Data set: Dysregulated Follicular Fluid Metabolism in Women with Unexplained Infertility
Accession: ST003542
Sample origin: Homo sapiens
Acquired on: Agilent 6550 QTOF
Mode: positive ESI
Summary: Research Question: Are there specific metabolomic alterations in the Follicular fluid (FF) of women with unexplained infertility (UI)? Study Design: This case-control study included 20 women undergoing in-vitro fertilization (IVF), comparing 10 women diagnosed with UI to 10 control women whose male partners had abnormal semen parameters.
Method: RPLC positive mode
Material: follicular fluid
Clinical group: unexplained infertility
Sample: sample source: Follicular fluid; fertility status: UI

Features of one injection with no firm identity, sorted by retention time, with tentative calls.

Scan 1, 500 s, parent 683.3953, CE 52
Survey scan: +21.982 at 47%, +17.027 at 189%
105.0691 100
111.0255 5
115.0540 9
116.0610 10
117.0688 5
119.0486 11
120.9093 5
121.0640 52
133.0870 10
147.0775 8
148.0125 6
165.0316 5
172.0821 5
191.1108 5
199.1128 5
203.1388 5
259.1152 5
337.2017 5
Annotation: Fragments with one fitting formula: 121.0640 C8H9O+, 115.0540 C9H7+, 105.0691 C8H9+. No confident formula. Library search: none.

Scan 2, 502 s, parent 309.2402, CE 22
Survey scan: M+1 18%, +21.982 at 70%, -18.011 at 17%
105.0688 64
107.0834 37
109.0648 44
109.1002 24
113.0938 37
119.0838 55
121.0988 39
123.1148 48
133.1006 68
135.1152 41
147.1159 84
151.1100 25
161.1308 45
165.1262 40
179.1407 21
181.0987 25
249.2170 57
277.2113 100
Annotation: Tentative composition C19H33O3+. This scan alone may not settle the call.

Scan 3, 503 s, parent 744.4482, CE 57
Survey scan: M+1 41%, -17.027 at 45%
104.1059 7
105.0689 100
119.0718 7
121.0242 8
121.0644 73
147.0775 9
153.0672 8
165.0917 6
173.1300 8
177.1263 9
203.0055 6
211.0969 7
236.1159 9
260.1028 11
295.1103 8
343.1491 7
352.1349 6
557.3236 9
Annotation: Fragments with one fitting formula: 121.0644 C8H9O+, 105.0689 C8H9+, 104.1059 C5H14NO+. No confident formula. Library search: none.

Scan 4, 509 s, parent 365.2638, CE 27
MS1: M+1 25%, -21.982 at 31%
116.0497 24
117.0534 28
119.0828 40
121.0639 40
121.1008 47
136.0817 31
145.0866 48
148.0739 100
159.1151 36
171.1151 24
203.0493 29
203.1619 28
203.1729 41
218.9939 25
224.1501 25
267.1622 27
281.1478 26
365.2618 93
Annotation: Fragments with one fitting formula: 159.1151 C12H15+, 121.1008 C9H13+, 117.0534 C5H9O3+. No confident formula. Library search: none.

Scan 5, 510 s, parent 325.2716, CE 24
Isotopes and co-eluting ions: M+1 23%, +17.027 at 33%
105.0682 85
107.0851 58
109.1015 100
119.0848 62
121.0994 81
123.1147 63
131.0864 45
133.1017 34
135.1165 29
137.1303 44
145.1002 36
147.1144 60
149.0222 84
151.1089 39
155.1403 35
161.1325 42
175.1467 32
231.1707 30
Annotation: Tentative composition C20H37O3+. This spectrum alone may not be enough to confirm it. Much of the strong signal is not assigned to this ion.

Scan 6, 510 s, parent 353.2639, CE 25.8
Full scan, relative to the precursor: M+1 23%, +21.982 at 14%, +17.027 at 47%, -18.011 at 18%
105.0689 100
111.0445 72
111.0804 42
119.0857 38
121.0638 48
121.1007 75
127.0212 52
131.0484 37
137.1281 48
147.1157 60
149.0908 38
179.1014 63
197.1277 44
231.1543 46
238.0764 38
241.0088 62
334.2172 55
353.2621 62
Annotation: Fragments with one fitting formula: 149.0908 C5H13N2O3+, 147.1157 C11H15+, 121.1007 C9H13+, 111.0804 C7H11O+, 105.0689 C8H9+. No confident formula. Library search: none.

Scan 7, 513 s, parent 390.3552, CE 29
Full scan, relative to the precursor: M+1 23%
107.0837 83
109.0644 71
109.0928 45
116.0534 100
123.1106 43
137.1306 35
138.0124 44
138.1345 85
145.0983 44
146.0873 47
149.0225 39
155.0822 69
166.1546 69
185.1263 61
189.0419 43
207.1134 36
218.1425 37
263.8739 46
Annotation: Fragments with one fitting formula: 109.0644 C7H9O+. No confident formula. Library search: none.

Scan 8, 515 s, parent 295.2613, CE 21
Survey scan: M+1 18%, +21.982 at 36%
105.0685 100 C8H9+
107.0847 43 C8H11+
109.1002 87 C8H13+
111.0810 50
111.1160 30 C8H15+
119.0837 75
121.0995 53 C9H13+
123.0806 25 C8H11O+
123.1158 71 C9H15+
125.1315 24 C9H17+
133.0999 60 C10H13+
147.1162 33 C11H15+
149.1299 30
151.1124 26
161.1310 37 C12H17+
170.0949 60
175.1475 26
245.2254 78 C18H29+
Annotation: Composition C19H35O2+; not identified further.

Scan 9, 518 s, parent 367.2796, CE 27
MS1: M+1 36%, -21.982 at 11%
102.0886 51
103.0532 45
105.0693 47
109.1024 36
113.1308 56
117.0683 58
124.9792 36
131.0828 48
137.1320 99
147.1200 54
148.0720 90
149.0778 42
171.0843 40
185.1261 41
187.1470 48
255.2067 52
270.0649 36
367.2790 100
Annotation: Fragments with one fitting formula: 137.1320 C10H17+, 105.0693 C8H9+, 103.0532 C8H7+. No confident formula. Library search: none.

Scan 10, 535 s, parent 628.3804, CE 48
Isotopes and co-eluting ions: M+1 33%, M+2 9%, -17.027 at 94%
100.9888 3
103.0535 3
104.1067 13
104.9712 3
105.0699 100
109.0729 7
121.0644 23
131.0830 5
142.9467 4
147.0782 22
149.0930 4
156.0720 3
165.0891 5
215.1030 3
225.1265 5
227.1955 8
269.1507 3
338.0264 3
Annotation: Fragments with one fitting formula: 121.0644 C8H9O+, 105.0699 C8H9+, 104.1067 C5H14NO+. No confident formula. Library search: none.

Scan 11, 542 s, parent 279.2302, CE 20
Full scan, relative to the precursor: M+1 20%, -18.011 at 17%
105.0676 13
107.0845 35 C8H11+
109.1004 100 C8H13+
111.1170 13 C8H15+
117.0719 10
119.0828 22
121.1004 43 C9H13+
123.1165 39 C9H15+
131.0842 10 C10H11+
135.1165 34 C10H15+
137.1328 17
149.0230 74
149.0949 13 C10H13O+
151.1450 15
187.1457 25
192.0916 10
201.0456 28
279.2284 18 C18H31O2+ (precursor)
Annotation: Tentative composition C18H31O2+. This spectrum alone may not be enough to confirm it.

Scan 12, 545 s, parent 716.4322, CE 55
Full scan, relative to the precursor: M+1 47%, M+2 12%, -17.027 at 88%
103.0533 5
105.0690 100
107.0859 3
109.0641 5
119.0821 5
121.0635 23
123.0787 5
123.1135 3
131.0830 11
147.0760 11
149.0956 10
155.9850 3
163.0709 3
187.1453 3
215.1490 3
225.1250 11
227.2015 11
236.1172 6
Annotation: Fragments with one fitting formula: 149.0956 C10H13O+, 109.0641 C7H9O+, 105.0690 C8H9+. No confident formula. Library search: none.

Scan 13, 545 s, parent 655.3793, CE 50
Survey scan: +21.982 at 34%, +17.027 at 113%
105.0693 100 C8H9+
113.0347 2
114.0887 7
119.0857 4
121.0630 12
129.0690 5 C10H9+
131.0866 8
133.0840 2
147.0783 16
155.0857 4
193.0961 4
225.1265 2
236.1396 6
333.2094 2
459.3051 2
486.1726 4
575.4118 2
653.4146 2
Annotation: Likely Nonoxynol-9, CCCCCCCCCc1ccc(OCCOCCOCCOCCOCCOCCOCCOCCOCCO)cc1 (C33H60O10, [M+K]+). Likely class: Phenol ethers. Another ion of the same compound would help confirm this.

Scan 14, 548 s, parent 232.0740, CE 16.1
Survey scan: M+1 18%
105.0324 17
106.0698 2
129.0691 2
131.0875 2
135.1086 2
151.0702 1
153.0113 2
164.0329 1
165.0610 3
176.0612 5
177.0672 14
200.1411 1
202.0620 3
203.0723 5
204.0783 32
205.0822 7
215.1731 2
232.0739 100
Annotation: Composition C16H10NO+; not identified further. Another ion of the same compound would help confirm this.

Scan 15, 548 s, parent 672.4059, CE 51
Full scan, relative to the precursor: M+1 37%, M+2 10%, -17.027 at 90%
103.0285 2
105.0690 100 C8H9+
121.0635 9 C8H9O+
133.0840 5
135.0800 3
145.0825 5
147.0789 9 C10H11O+
208.0821 3
211.1120 3
222.1004 4
225.1264 7 C16H17O+
227.2023 3
251.1440 5
261.1268 2
305.1613 3
373.2513 3
540.2403 2
585.1896 2
Annotation: Tentative composition C38H58NO9+.
Ranked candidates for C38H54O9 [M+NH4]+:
- 0.15 CC(OCCOCCOCCOCCOCCOCCOCCOCCOc1ccc(C(C)c2ccccc2)cc1)c1ccccc1 (in silico)
- 0.85 none of these

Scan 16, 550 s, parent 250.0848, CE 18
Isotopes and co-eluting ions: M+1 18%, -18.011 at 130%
104.0487 3
105.0330 42 C7H5O+
106.0370 1
145.0447 1
147.0398 3
152.0600 2
176.0610 4
177.0685 7 C14H9+
178.0738 3
202.0625 3
203.0702 10
204.0787 42 C15H10N+
205.0816 5
206.0922 2
207.0855 3
232.0740 100 C16H10NO+
233.0786 7
234.0819 1
Annotation: [M+H]+ of C16H11NO2; best candidate, uncertain: 2-Cyano-3,3-diphenylacrylic acid, N#CC(C(=O)O)=C(c1ccccc1)c1ccccc1.
Ranked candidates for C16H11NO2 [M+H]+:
- 0.67 2-Cyano-3,3-diphenylacrylic acid, N#CC(C(=O)O)=C(c1ccccc1)c1ccccc1
- 0.33 none of these

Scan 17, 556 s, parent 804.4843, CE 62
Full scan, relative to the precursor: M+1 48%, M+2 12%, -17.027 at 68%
104.1067 11 C5H14NO+
105.0699 100 C8H9+
119.0515 10
119.0819 9
121.0638 21 C8H9O+
125.0337 6
125.0648 8
131.0844 23 C10H11+
133.0849 28
147.0816 11
149.0918 21
199.0928 8
202.9849 11
222.0174 9
376.0150 10
458.2236 11
755.4393 8
771.4608 13
Annotation: Tentative composition C44H70NO12+.
Ranked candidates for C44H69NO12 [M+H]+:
- 0.30 Antibiotic X-14667A, COC(C(C)C(=O)O)C(C)C1OC2(CCC(C)(C3CCC(C)(C4OC(C5OC(O)(COC(=O)NCCc6ccccc6)C(C)CC5C)CC4C)O3)O2)CC(O)C1C
- 0.07 COC(C(C)C(=O)O)C(C)C1OC2(CCC(C)(C3CCC(C)(C4OC(C5OC(O)(COC(=O)NC(C)c6ccccc6)C(C)CC5C)CC4C)O3)O2)CC(O)C1C
- 0.04 COC(C(C)C(=O)O)C(C)C1OC2(CCC(C)(C3CCC(C)(C4OC(C5OC(O)(COC(=O)NCc6ccc(C)cc6)C(C)CC5C)CC4C)O3)O2)CC(O)C1C
- 0.59 none of these

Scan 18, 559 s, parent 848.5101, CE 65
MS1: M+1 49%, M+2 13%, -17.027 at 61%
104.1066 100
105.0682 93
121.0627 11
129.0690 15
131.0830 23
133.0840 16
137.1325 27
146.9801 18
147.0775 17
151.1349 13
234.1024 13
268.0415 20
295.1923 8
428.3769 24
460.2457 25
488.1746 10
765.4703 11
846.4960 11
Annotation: Fragments with one fitting formula: 129.0690 C10H9+, 104.1066 C5H14NO+. Often a marker: 104.1066 (choline); isomers are possible. No confident formula. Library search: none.

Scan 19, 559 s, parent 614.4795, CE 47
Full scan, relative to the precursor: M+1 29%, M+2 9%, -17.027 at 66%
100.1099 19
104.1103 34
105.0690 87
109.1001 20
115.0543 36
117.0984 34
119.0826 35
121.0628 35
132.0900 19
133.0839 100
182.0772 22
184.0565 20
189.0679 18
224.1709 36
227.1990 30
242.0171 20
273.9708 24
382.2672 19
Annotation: Fragments with one fitting formula: 115.0543 C9H7+, 109.1001 C8H13+, 105.0690 C8H9+. No confident formula. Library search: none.

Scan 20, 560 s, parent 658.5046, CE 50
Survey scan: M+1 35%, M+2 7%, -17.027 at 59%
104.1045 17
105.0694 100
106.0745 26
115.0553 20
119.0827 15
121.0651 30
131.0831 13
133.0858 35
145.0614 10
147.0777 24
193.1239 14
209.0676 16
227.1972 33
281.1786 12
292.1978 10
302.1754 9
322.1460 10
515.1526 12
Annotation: Fragments with one fitting formula: 133.0858 C6H13O3+, 105.0694 C8H9+. Often a marker: 133.0858 (polyethylene glycol unit); isomers are possible. No confident formula. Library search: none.

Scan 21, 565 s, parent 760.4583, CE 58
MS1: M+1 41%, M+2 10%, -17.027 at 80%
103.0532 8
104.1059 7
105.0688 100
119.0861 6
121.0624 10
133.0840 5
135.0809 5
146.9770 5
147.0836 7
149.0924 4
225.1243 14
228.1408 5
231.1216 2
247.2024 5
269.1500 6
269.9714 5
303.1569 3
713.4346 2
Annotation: Fragments with one fitting formula: 105.0688 C8H9+, 104.1059 C5H14NO+, 103.0532 C8H7+. No confident formula. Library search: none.

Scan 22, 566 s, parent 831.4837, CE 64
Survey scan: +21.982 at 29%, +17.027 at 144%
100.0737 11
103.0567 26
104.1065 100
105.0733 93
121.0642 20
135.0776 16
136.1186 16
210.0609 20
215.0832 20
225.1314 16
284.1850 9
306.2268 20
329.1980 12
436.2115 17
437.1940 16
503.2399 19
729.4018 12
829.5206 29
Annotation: Fragments with one fitting formula: 121.0642 C8H9O+, 104.1065 C5H14NO+. Often a marker: 104.1065 (choline); isomers are possible. No confident formula. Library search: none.

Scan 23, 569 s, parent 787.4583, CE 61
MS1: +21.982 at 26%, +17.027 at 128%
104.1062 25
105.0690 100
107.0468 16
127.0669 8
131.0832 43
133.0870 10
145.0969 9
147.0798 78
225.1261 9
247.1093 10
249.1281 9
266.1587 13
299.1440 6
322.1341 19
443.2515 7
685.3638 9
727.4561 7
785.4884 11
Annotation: Fragments with one fitting formula: 105.0690 C8H9+, 104.1062 C5H14NO+. Often a marker: 104.1062 (choline); isomers are possible. No confident formula. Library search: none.

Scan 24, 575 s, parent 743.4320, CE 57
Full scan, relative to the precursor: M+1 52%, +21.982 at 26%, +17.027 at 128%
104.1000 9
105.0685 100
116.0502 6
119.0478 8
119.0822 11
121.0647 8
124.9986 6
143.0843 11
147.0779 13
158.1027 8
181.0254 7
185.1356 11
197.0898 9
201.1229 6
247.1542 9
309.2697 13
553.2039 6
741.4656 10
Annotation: Fragments with one fitting formula: 143.0843 C11H11+, 121.0647 C8H9O+, 105.0685 C8H9+. No confident formula. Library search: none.

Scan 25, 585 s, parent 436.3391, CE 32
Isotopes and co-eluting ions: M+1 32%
105.0675 6
107.0856 17 C8H11+
109.0988 8
116.0512 9
119.0854 6 C9H11+
139.1047 6
147.1153 9 C11H15+
149.0234 100 C8H5O3+
150.0240 26
167.0321 7 C8H7O4+
187.1098 9 C13H15O+
193.0839 8 C11H13O3+
243.1400 6
297.2155 6
300.1814 7
321.2050 26 C19H29O4+
321.2271 11 C19H31NO3+•
376.2585 24 C23H36O4+•
Annotation: Tentative composition C26H46NO4+. This scan alone may not settle the call.
